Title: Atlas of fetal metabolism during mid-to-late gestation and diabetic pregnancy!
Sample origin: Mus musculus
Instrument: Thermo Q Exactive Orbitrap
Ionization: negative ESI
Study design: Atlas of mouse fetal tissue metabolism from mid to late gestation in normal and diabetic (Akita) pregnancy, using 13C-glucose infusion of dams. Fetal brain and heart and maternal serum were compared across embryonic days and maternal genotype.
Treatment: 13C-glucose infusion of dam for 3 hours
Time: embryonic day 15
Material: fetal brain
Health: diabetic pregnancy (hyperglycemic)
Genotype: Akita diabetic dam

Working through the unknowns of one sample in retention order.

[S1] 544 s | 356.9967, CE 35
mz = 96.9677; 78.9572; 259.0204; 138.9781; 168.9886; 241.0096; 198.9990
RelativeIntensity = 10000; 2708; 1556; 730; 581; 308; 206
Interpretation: The ion is C6H15O13P2-. This ion alone may not settle the call. Some main peaks are unassigned, so the spectrum may be mixed.

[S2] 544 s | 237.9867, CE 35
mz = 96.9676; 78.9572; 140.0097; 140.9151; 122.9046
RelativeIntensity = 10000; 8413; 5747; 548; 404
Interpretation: Likely inorganic or metal-containing ion. Estimated probability 0.80.

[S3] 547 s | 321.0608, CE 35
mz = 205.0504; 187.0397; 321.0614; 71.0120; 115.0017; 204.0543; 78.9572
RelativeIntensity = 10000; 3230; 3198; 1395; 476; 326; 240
assignment = C11H9O4-; C11H7O3-; C15H13O8- precursor; -; -; -; -
Interpretation: Ion formula probably C15H13O8-. Estimated probability 0.72.

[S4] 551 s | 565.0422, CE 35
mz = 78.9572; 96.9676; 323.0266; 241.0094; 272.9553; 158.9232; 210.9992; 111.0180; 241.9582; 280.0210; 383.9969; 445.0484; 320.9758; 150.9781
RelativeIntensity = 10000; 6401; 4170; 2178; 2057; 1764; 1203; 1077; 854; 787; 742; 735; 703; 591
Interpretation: The ion is C15H23N2O17P2-. Some main peaks are unassigned, so the spectrum may be mixed.

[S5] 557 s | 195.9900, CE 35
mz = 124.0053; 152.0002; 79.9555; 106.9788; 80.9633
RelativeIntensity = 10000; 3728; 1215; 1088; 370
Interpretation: C4H6NO6S-; most likely C4H7NO6S as [M-H]-. No structure assigned. Some main peaks are unassigned, so the spectrum may be mixed.

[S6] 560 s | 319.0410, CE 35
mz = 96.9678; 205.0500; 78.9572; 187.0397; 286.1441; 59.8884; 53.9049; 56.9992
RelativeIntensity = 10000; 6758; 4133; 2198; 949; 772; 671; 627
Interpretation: The ion is C8H16O11P-. A better scan would help confirm this. Some main peaks are unassigned, so the spectrum may be mixed.

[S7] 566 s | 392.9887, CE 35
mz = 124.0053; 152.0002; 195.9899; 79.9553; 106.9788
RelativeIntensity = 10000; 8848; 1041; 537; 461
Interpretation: Ion formula probably C8H13N2O12S2-. This ion alone may not settle the call.

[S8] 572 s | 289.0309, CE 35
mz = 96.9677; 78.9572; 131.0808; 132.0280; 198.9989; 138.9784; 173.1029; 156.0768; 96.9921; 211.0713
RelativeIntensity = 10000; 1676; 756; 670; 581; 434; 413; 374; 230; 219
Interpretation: C7H14O10P-; most likely C7H15O10P as [M-H]-. No structure assigned. Some main peaks are unassigned, so the spectrum may be mixed.
